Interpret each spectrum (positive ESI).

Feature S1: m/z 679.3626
VS [over 70%] | 448.2593
S [30 to 70%] | 465.2855 / 509.2744 [C28H37N4O5+]
M [10 to 30%] | 214.1182 [C9H16N3O3+] / 361.1915 / 449.2631 / 466.2881 / 510.2787
W [up to 10%] | 98.0059 [C4H4NS+] / 100.0749 / 127.0486 / 131.0846 / 140.0529 / 171.0947 [C8H15N2S+] / 197.0911 [C9H13N2O3+] / 252.1742 / 362.1943 / 378.2172 / 447.2776 / 450.2629 / 467.2922 / 491.2664 / 511.2813 / 606.2715
Interpretation: [M+H]+ of C36H50N6O5S; a weak lead is CC(C)c1nc(CN(C)C(=O)NC(CCN2CCOCC2)C(=O)NC(CCC(Cc2ccccc2)NC(=O)O)Cc2ccccc2)cs1 or something close to it. (p = 0.52). Eluted at 5.2 min.
Possible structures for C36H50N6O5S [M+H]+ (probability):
CC(C)c1nc(CN(C)C(=O)NC(CCN2CCOCC2)C(=O)NC(CCC(Cc2ccccc2)NC(=O)O)Cc2ccccc2)cs1 39%
none of these 61%

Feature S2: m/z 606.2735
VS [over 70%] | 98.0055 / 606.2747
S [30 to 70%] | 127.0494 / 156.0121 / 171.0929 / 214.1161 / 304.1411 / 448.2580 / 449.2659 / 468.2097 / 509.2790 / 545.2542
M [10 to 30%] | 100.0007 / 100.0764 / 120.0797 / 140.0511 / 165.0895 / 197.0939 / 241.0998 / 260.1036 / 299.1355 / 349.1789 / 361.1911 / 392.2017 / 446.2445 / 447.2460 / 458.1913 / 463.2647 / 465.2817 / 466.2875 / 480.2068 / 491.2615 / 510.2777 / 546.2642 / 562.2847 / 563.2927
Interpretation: Low-mass fragments fit 127.0494 C5H7N2O2+, 120.0797 C8H10N+. No formula scored well. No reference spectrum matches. Eluted at 5.2 min.

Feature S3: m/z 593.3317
VS [over 70%] | 180.1014 [C10H14NO2+]
S [30 to 70%] | 303.1696 [C17H23N2O3+]
M [10 to 30%] | 181.1046 / 343.1651 [C19H23N2O4+]
W [up to 10%] | 124.0749 [C7H10NO+] / 304.1731 / 344.1723 / 468.2483 [C26H34N3O5+]
Interpretation: [M+H]+ of C33H44N4O6; best candidate, uncertain: Urobilinogen, CCC1=C(C)C(Cc2[nH]c(Cc3[nH]c(CC4NC(=O)C(C)=C4CC)c(C)c3CCC(=O)O)c(CCC(=O)O)c2C)NC1=O. (p = 0.65). Eluted at 5.3 min.
Possible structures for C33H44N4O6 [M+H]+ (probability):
Urobilinogen, CCC1=C(C)C(Cc2[nH]c(Cc3[nH]c(CC4NC(=O)C(C)=C4CC)c(C)c3CCC(=O)O)c(CCC(=O)O)c2C)NC1=O 65%
CCC1=C(C)C(Cc2[nH]c(Cc3[nH]c(CC4NC(=O)C(CC)=C4C)c(C)c3CCC(=O)O)c(CCC(=O)O)c2C)NC1=O 6%
none of these 29%

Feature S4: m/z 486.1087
VS [over 70%] | 162.1123 [C7H16NO3+]
S [30 to 70%] | 486.1084 [C23H23ClFNNaO6+ precursor]
W [up to 10%] | 103.0372 / 163.1156 / 324.1623 / 400.0318 / 426.1937 / 427.1982 / 437.2657 / 442.1160 / 469.3388
Interpretation: Ion C23H23ClFNNaO6+, likely [M+Na]+ of C23H23ClFNO6; structure open. This ion alone may not settle the call. (p = 0.89). Eluted at 5.3 min.

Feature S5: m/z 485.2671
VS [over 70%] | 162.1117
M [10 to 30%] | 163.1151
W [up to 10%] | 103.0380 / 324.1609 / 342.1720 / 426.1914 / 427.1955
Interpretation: Ranked ion formulas (unconfirmed): C24H41N2O6S+, score 0.18. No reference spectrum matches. Eluted at 5.3 min.

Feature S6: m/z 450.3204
VS [over 70%] | 339.2675 [C24H35O+] / 414.2982 [C26H40NO3+ (loss of 2 H2O)]
S [30 to 70%] | 215.1791 [C16H23+] / 321.2566 [C24H33+] / 415.3012
M [10 to 30%] | 93.0692 [C7H9+] / 107.0854 [C8H11+] / 109.1002 [C8H13+] / 121.1001 [C9H13+] / 133.1016 [C10H13+] / 135.1166 [C10H15+] / 145.0998 [C11H13+] / 147.1154 [C11H15+] / 149.1314 [C11H17+] / 153.0394 / 158.0797 [C7H12NO3+ (*C(C)CCC(=O)NCC(=O)O)] / 159.1157 [C12H15+] / 161.1329 / 169.1003 [C13H13+] / 173.1311 [C13H17+] / 175.1479 [C13H19+] / 187.1495 / 189.1279 / 201.1621 [C15H21+] / 211.1472 [C16H19+] / 213.1625 [C16H21+] / 225.1692 / 229.1584 [C16H21O+] / 229.1909 / 231.1731 [C16H23O+] / 243.1745 [C17H23O+] / 257.1891 [C18H25O+] / 304.1909 [C18H26NO3+] / 306.2029 / 340.2746 [C24H36O+•] / 399.3190
Interpretation: [M+H]+ of C26H43NO5, probably Glycoursodeoxycholic acid, CC(CCC(=O)NCC(=O)O)C1CCC2C3C(O)CC4CC(O)CCC4(C)C3CCC12C. (p = 0.81). Eluted at 5.3 min.
Possible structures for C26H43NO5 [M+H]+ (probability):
Glycoursodeoxycholic acid, CC(CCC(=O)NCC(=O)O)C1CCC2C3C(O)CC4CC(O)CCC4(C)C3CCC12C 81%
glycodeoxycholic acid, CC(CCC(=O)NCC(=O)O)C1CCC2C3CCC4CC(O)CCC4(C)C3CC(O)C12C 3%
none of these 16%

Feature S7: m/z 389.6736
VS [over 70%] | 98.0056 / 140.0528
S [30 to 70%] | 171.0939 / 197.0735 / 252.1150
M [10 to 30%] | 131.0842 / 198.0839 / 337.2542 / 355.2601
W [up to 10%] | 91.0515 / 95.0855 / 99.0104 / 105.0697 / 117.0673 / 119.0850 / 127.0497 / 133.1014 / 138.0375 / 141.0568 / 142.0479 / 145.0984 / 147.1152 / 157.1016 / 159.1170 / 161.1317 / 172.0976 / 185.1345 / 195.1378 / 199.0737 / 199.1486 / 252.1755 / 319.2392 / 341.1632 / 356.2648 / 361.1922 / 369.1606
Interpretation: Low-mass fragments fit 133.1014 C10H13+, 131.0842 C10H11+, 127.0497 C5H7N2O2+, 105.0697 C8H9+. No formula scored well. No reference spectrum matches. Eluted at 5.5 min.

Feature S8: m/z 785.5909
VS [over 70%] | 355.2626 [C24H35O2+] / 373.2732 [C24H37O3+]
S [30 to 70%] | 309.2574 [C23H33+] / 356.2661 / 374.2766 / 391.2832 [C24H39O4+]
M [10 to 30%] | 310.2606 / 337.2523 [C24H33O+] / 357.2763 [C24H37O2+] / 392.2869
W [up to 10%] | 145.1002 / 215.1797 / 327.2674 / 338.2556 / 339.2656 / 358.2807 / 375.2801 / 393.2895
Interpretation: Ion formula probably C48H81O8+. (p = 0.58). Eluted at 5.6 min.

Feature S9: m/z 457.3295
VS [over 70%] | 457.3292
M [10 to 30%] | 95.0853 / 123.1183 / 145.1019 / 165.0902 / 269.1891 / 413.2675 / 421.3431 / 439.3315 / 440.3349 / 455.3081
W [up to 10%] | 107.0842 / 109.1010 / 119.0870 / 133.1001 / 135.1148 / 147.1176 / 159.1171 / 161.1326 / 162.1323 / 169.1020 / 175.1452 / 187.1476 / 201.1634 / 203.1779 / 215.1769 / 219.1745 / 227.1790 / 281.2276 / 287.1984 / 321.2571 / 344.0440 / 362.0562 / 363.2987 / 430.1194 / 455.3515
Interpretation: Ion formula probably C29H45O4+. A better scan would help confirm this. Eluted at 5.7 min.

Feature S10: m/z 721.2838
VS [over 70%] | 171.0946 [C8H15N2S+ (*N(C)Cc1csc(C(C)C)n1)]
S [30 to 70%] | 140.0521 [C7H10NS+ (*Cc1csc(C(C)C)n1)]
M [10 to 30%] | 197.0735 [C9H13N2OS+ (*C(=O)N(C)Cc1csc(C(C)C)n1)] / 312.1004 / 410.1881
W [up to 10%] | 98.0053 [C4H4NS+ (*Cc1cncs1)] / 141.0552 / 172.0969 / 173.0913 [C7H13N2O3+] / 240.1169 / 252.1751 / 268.0920 / 284.1072 / 313.1058 / 349.1723 / 411.1933 / 490.1807 / 507.2061
Interpretation: [M+H]+ of C36H44N6O6S2, probably CC(C)c1nc(CN(C)C(=O)NC(CC(=O)O)C(=O)NC(CCC(Cc2ccccc2)NC(=O)OCc2cncs2)Cc2ccccc2)cs1. (p = 0.77). Eluted at 5.7 min.
Possible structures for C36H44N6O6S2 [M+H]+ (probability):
CC(C)c1nc(CN(C)C(=O)NC(CC(=O)O)C(=O)NC(CCC(Cc2ccccc2)NC(=O)OCc2cncs2)Cc2ccccc2)cs1 77%
none of these 23%

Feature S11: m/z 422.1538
VS [over 70%] | 270.1397 [C16H17FN3+]
S [30 to 70%] | 422.1535 [C20H25FN3O4S+ precursor]
M [10 to 30%] | 271.1424 / 284.1549 [C17H19FN3+] / 344.1757 [C19H23FN3O2+ (loss of CH2O2S)]
W [up to 10%] | 201.0832 / 242.1085 [C14H13FN3+] / 256.1252 / 257.1281 / 282.1395 / 285.1575 / 328.1453 / 342.1615 / 343.1675
Interpretation: [M+H]+ of C20H24FN3O4S; a weak lead is CC(C)c1nc(N(C)S(C)(=O)=O)nc(-c2ccc(F)cc2)c1C=CC1OCCO1 or something close to it. (p = 0.52). Eluted at 5.9 min.

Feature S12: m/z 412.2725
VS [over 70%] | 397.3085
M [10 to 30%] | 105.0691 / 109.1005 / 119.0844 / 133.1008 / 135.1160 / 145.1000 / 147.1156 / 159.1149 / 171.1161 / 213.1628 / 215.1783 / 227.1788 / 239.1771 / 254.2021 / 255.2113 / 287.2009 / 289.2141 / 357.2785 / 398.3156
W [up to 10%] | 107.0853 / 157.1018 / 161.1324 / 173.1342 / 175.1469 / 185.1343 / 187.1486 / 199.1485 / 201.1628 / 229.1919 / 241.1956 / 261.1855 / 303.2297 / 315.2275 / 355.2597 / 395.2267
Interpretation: Low-mass fragments fit 171.1161 C13H15+, 161.1324 C12H17+, 147.1156 C11H15+, 145.1000 C11H13+, 135.1160 C10H15+, 133.1008 C10H13+, 119.0844 C9H11+, 109.1005 C8H13+, 107.0853 C8H11+, 105.0691 C8H9+. No formula scored well. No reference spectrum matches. Eluted at 6.0 min.

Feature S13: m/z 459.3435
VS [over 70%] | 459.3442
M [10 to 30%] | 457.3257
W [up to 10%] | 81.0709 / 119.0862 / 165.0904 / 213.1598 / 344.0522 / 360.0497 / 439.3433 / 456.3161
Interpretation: Ion formula probably C29H47O4+. A better scan would help confirm this. Eluted at 6.0 min.

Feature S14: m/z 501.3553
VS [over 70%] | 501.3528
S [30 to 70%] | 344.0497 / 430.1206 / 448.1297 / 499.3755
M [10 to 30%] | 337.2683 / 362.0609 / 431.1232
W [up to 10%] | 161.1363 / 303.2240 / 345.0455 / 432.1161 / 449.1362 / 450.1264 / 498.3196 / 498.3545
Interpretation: Ion formula probably C29H50NaO5+. This ion alone may not settle the call. Much of the strong signal is not assigned to this ion. Eluted at 6.3 min.

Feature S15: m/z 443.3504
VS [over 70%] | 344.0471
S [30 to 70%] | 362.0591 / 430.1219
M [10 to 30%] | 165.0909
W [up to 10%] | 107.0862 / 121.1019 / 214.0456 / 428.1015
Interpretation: Ion formula probably C29H47O3+. Much of the strong signal is not assigned to this ion. Eluted at 6.4 min.

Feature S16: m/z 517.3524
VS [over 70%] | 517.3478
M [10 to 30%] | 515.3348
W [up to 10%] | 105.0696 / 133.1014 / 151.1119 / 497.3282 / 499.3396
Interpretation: Ion formula probably C31H49O6+. Eluted at 6.4 min.

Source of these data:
Organism: Homo sapiens
MS platform: maXis
Preparation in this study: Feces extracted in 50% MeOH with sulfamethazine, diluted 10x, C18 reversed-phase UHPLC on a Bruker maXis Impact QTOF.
Sample: material: feces; extract: 50% methanol; treatment: no buffer; clinical group: HIV infection with opioid and methamphetamine addiction; method: C18 RP-UHPLC, Bruker maXis Impact
Project: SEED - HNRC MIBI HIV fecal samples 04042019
Tags: CMI, SEED, HIV, fecal, Human
Repository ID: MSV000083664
